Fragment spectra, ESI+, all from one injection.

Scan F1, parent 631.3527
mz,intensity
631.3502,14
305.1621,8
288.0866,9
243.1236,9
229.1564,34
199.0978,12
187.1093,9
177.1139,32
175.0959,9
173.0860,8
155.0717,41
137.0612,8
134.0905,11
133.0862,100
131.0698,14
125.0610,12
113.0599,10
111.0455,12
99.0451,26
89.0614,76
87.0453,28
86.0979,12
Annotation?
Fragments with one fitting formula: 89.0614 C4H9O2+, 87.0453 C4H7O2+, 86.0979 C5H12N+. Retention 3.3 min.

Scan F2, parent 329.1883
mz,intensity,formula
227.0688,6,
191.1042,22,
177.1119,28,
137.0604,7,C8H9O2+
133.0861,60,
124.0787,14,
120.0817,9,C8H10N+
109.1016,6,C8H13+
89.0613,100,
73.0304,7,C3H5O2+
What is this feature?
Ion formula probably C19H25N2O3+. A better scan would help confirm this. Retention 3.4 min.
Ranked candidates for C19H24N2O3 [M+H]+: 45% labetalol, CC(CCc1ccccc1)NCC(O)c1ccc(O)c(C(N)=O)c1; 55% other

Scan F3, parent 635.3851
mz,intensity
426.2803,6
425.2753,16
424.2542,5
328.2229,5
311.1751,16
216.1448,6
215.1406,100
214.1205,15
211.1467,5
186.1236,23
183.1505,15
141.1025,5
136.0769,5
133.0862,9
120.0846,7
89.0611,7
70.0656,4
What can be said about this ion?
Ion formula probably C28H59O15+. A better scan would help confirm this. Much of the strong signal is not assigned to this ion. Retention 3.5 min.

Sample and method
Source: Homo sapiens
Mass spectrometer: maXis
Preparation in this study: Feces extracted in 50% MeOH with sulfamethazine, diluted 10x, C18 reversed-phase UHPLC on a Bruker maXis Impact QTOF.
Sample: clinical group: HIV infection with opioid and methamphetamine addiction; extract: 50% methanol; method: C18 RP-UHPLC, Bruker maXis Impact; treatment: no buffer; material: feces
Title: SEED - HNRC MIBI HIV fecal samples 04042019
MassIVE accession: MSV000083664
